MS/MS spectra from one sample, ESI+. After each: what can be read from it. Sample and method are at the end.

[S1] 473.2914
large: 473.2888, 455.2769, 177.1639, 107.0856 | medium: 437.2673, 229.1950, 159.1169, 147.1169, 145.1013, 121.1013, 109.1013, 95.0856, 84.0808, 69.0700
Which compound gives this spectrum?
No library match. No formula scored well. Low-mass fragments fit 159.1169 C12H15+, 147.1169 C11H15+, 145.1013 C11H13+, 109.1013 C8H13+, 107.0856 C8H11+, 95.0856 C7H11+, 84.0808 C5H10N+, 69.0700 C5H9+. It comes off at 6.1 min.

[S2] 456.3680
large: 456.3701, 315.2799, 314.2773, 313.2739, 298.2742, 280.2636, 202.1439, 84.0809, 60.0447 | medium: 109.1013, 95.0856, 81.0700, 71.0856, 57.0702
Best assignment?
Ion formula probably C26H50NO5+. Estimated probability 0.76. It comes off at 6.3 min.
Assigned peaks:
- 456.3701: C26H50NO5+ (precursor)
- 313.2739: C19H37O3+
- 298.2742: C18H36NO2+
- 280.2636: C18H34NO+
- 202.1439: C10H20NO3+
- 109.1013: C8H13+
- 95.0856: C7H11+
- 84.0809: C5H10N+
- 81.0700: C6H9+
- 71.0856: C5H11+
- 60.0447: C2H6NO+
- 57.0702: C4H9+

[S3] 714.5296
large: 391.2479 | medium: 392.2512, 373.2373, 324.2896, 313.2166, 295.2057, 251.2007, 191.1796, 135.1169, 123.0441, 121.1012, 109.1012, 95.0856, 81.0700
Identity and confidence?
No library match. Tentative formulas, best first: C43H72NO7+ 0.66. The first would be C43H71NO7 as [M+H]+. Assuming C43H72NO7+: peaks explained: 391.2479 C23H35O5+, 373.2373 C23H33O4+, 324.2896 C20H38NO2+, 313.2166 C21H29O2+, 295.2057 C21H27O+, 251.2007 C16H27O2+, 191.1796 C14H23+, 135.1169 C10H15+, 123.0441 C7H7O2+, 109.1012 C8H13+, 95.0856 C7H11+, 81.0700 C6H9+. It comes off at 6.6 min.

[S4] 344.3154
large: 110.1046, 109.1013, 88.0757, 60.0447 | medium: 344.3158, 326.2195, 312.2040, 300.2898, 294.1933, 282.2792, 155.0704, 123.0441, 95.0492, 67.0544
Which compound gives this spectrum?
Ion formula probably C20H42NO3+. Estimated probability 0.53. It comes off at 6.6 min.
Assigned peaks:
- 344.3158: C20H42NO3+ (precursor)
- 300.2898: C18H38NO2+
- 282.2792: C18H36NO+
- 109.1013: C8H13+
- 95.0492: C6H7O+
- 88.0757: C4H10NO+
- 67.0544: C5H7+
- 60.0447: C2H6NO+

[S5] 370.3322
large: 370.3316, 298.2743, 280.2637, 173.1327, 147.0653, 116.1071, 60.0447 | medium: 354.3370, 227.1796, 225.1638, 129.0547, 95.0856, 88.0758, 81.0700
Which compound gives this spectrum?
Probably Cer 22:1;O2, C22H43NO3, as [M+H]+. Estimated probability 0.71. It comes off at 6.7 min.
Assigned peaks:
- 370.3316: C22H44NO3+ (precursor)
- 298.2743: C18H36NO2+
- 280.2637: C18H34NO+
- 173.1327: C13H17+
- 129.0547: C6H9O3+
- 116.1071: C6H14NO+
- 95.0856: C7H11+
- 88.0758: C4H10NO+
- 81.0700: C6H9+
- 60.0447: C2H6NO+

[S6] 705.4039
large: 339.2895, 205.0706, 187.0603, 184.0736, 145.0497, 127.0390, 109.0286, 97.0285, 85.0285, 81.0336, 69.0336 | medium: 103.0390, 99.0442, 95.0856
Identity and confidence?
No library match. No formula scored well. Low-mass fragments fit 145.0497 C6H9O4+, 127.0390 C6H7O3+, 109.0286 C6H5O2+, 103.0390 C4H7O3+, 99.0442 C5H7O2+, 97.0285 C5H5O2+, 95.0856 C7H11+, 85.0285 C4H5O2+, 81.0336 C5H5O+, 69.0336 C4H5O+. It comes off at 6.7 min.

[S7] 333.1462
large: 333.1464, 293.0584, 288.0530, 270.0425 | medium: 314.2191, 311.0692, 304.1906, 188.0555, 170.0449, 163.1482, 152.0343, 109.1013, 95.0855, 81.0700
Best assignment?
The ion is C20H22NaO3+. Another ion of the same compound would help confirm this. Much of the strong signal is not assigned to this ion. It comes off at 6.7 min.

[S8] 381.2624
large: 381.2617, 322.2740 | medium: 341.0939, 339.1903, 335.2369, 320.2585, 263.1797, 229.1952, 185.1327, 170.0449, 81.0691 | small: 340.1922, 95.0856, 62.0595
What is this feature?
Ion formula probably C22H37O5+. This scan alone may not settle the call. It comes off at 6.7 min.

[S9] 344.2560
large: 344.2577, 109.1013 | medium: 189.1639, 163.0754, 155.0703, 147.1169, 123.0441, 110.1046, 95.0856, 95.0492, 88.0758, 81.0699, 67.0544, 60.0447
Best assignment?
A weak lead: NAE 18:3, C20H35NO2, [M+Na]+. Another ion of the same compound would help confirm this. Estimated probability 0.52. It comes off at 6.7 min.
Assigned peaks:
- 344.2577: C20H35NNaO2+ (precursor)
- 189.1639: C14H21+
- 163.0754: C10H11O2+
- 147.1169: C11H15+
- 123.0441: C7H7O2+
- 109.1013: C8H13+
- 95.0856: C7H11+
- 95.0492: C6H7O+
- 88.0758: C4H10NO+
- 81.0699: C6H9+
- 67.0544: C5H7+
- 60.0447: C2H6NO+

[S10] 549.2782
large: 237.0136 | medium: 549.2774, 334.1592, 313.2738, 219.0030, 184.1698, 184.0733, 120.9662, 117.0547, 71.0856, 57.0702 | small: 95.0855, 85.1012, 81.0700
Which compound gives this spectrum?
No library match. Tentative formulas, best first: C26H42N2NaO9+ 0.44. Low-mass fragments fit 117.0547 C5H9O3+, 71.0856 C5H11+, 57.0702 C4H9+. It comes off at 6.7 min.

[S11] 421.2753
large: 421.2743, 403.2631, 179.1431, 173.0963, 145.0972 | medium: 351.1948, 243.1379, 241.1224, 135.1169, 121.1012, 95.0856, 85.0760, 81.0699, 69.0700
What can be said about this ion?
Ion formula probably C28H37O3+. This scan alone may not settle the call. Estimated probability 0.52. It comes off at 6.8 min.
Assigned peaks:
- 421.2743: C28H37O3+ (precursor)
- 403.2631: C28H35O2+
- 351.1948: C23H27O3+
- 243.1379: C16H19O2+
- 241.1224: C16H17O2+
- 179.1431: C12H19O+
- 173.0963: C12H13O+
- 135.1169: C10H15+
- 95.0856: C7H11+
- 81.0699: C6H9+
- 69.0700: C5H9+

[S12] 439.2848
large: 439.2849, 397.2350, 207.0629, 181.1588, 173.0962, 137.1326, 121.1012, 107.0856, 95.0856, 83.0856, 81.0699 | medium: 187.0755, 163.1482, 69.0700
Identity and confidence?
Ion formula probably C28H39O4+. This scan alone may not settle the call. Estimated probability 0.85. It comes off at 6.9 min.
Assigned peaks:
- 439.2849: C28H39O4+ (precursor)
- 187.0755: C12H11O2+
- 181.1588: C12H21O+
- 173.0962: C12H13O+
- 163.1482: C12H19+
- 137.1326: C10H17+
- 107.0856: C8H11+
- 95.0856: C7H11+
- 83.0856: C6H11+
- 81.0699: C6H9+
- 69.0700: C5H9+

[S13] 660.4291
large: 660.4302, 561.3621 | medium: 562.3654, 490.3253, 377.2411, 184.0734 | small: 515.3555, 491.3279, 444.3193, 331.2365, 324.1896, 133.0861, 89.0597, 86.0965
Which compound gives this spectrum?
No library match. No formula scored well. Low-mass fragments fit 133.0861 C6H13O3+, 89.0597 C4H9O2+, 86.0965 C5H12N+. It comes off at 7.0 min.

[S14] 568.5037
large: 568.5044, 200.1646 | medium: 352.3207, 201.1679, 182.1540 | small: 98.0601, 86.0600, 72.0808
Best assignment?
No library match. Tentative formulas, best first: C33H66N3O4+ 0.23. It comes off at 7.1 min.

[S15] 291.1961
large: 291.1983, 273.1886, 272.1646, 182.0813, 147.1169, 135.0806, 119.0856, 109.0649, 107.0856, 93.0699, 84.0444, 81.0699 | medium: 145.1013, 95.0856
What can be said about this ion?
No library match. No formula scored well. Low-mass fragments fit 147.1169 C11H15+, 145.1013 C11H13+, 135.0806 C9H11O+, 119.0856 C9H11+, 109.0649 C7H9O+, 107.0856 C8H11+, 95.0856 C7H11+, 93.0699 C7H9+, 84.0444 C4H6NO+, 81.0699 C6H9+. Commonly read as 84.0444 (glutamate or glutamine fragment), though other structures fit. It comes off at 7.2 min.

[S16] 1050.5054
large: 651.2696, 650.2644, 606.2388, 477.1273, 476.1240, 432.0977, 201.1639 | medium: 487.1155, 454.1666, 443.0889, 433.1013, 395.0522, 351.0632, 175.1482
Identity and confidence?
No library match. No formula scored well. It comes off at 7.3 min.

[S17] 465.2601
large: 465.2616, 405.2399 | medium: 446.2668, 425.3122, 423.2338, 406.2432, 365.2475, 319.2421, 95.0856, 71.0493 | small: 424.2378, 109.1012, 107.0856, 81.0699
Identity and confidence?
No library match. No formula scored well. Mass differences fit C2H4O2 to 405.2399. Low-mass fragments fit 95.0856 C7H11+, 71.0493 C4H7O+. It comes off at 7.3 min.

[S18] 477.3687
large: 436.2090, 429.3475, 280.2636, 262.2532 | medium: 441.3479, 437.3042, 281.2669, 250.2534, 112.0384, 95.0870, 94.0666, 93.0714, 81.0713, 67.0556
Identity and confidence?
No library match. Tentative formulas, best first: C28H49N2O4+ 0.82. The first would be C28H48N2O4 as [M+H]+. Assuming C28H49N2O4+: fragment formulas: 441.3479 C28H45N2O2+, 429.3475 C27H45N2O2+, 280.2636 C18H34NO+, 262.2532 C18H32N+, 250.2534 C17H32N+, 112.0384 C5H6NO2+. It comes off at 7.3 min.

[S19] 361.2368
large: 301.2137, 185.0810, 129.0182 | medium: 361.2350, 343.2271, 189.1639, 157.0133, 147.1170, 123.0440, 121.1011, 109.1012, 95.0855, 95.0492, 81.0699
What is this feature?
C22H33O4+; most likely C22H32O4 as [M+H]+. No structure assigned. Estimated probability 0.85. It comes off at 7.5 min.
Assigned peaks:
- 361.2350: C22H33O4+ (precursor)
- 343.2271: C22H31O3+
- 189.1639: C14H21+
- 185.0810: C9H13O4+
- 147.1170: C11H15+
- 129.0182: C5H5O4+
- 123.0440: C7H7O2+
- 109.1012: C8H13+
- 95.0855: C7H11+
- 95.0492: C6H7O+
- 81.0699: C6H9+

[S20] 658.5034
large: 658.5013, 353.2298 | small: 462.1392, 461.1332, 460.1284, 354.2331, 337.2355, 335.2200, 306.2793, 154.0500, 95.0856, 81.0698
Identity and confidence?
Ion formula probably C38H69NNaO6+. Another ion of the same compound would help confirm this. Estimated probability 0.54. It comes off at 8.3 min.
Assigned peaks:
- 658.5013: C38H69NNaO6+ (precursor)
- 353.2298: C18H34NaO5+
- 306.2793: C20H36NO+

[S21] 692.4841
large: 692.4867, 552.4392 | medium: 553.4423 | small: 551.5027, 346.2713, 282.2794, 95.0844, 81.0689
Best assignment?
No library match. Tentative formulas, best first: C34H72NNaO9P+ 0.58. The first would be C34H72NO9P as [M+Na]+. It comes off at 8.8 min.

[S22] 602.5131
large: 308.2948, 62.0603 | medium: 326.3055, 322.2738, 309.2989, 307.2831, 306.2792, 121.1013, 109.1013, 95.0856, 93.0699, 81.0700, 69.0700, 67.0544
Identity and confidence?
Ion formula probably C38H68NO4+. Estimated probability 0.59. It comes off at 9.4 min.
Assigned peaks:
- 326.3055: C20H40NO2+
- 322.2738: C20H36NO2+
- 308.2948: C20H38NO+
- 306.2792: C20H36NO+
- 109.1013: C8H13+
- 95.0856: C7H11+
- 93.0699: C7H9+
- 81.0700: C6H9+
- 69.0700: C5H9+
- 67.0544: C5H7+
- 62.0603: C2H8NO+

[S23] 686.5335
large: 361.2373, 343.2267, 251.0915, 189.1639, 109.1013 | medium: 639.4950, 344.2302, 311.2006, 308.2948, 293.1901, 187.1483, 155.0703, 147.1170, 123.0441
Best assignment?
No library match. No formula scored well. Low-mass fragments fit 155.0703 C8H11O3+, 147.1170 C11H15+, 123.0441 C7H7O2+, 109.1013 C8H13+. It comes off at 9.6 min.

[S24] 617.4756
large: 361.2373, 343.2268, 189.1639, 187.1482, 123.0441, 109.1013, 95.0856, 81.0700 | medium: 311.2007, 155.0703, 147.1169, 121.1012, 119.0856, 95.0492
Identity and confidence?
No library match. Tentative formulas, best first: C38H65O6+ 0.25. Low-mass fragments fit 155.0703 C8H11O3+, 147.1169 C11H15+, 123.0441 C7H7O2+, 119.0856 C9H11+, 109.1013 C8H13+, 95.0856 C7H11+, 95.0492 C6H7O+, 81.0700 C6H9+. It comes off at 10.0 min.

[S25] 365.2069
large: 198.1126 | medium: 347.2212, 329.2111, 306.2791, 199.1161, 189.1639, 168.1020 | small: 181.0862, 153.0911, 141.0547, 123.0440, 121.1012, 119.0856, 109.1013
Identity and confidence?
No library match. Tentative formulas, best first: C19H29N2O5+ 0.15. It comes off at 10.3 min.

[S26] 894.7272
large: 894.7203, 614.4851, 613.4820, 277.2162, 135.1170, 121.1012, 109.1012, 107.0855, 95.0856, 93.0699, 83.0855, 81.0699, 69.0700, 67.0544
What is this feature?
Ion formula probably C55H98NaO7+. The selected precursor is its M+1 isotope peak. Estimated probability 0.51. It comes off at 11.9 min.

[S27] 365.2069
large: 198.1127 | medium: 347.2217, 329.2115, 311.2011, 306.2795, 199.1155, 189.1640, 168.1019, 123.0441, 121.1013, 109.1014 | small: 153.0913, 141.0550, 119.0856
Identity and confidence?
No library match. Tentative formulas, best first: C19H29N2O5+ 0.27. Low-mass fragments fit 123.0441 C7H7O2+, 109.1014 C8H13+. It comes off at 11.9 min.

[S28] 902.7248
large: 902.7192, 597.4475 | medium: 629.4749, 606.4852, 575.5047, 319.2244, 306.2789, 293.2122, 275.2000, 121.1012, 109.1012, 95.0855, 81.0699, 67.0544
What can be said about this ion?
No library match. No formula scored well. Low-mass fragments fit 109.1012 C8H13+, 95.0855 C7H11+, 81.0699 C6H9+, 67.0544 C5H7+. It comes off at 11.9 min.

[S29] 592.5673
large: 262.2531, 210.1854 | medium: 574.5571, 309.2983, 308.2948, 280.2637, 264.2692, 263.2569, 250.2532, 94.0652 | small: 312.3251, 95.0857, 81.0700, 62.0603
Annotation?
A weak lead: Cer 38:2;O2, C38H73NO3, [M+H]+. Estimated probability 0.63. It comes off at 12.0 min.
Assigned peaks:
- 574.5571: C38H72NO2+
- 308.2948: C20H38NO+
- 280.2637: C18H34NO+
- 264.2692: C18H34N+
- 262.2531: C18H32N+
- 250.2532: C17H32N+
- 210.1854: C13H24NO+
- 95.0857: C7H11+
- 94.0652: C6H8N+
- 81.0700: C6H9+

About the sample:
Source: Alternaria
Instrument: Q Exactive
Preparation in this study: 3 weeks solid Cheerios culture, ethyl acetate extraction, resuspended in 9:1 methanol-water with sulfadimethoxine; Vanquish C18 (Kinetex) reverse phase, Q Exactive Plus, positive ESI.
Time: 3 weeks
Extract: ethyl acetate
Method: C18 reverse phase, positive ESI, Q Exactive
Material: fungal culture extract
Dataset: Chemical and Genetic Fungal Diversity
Repository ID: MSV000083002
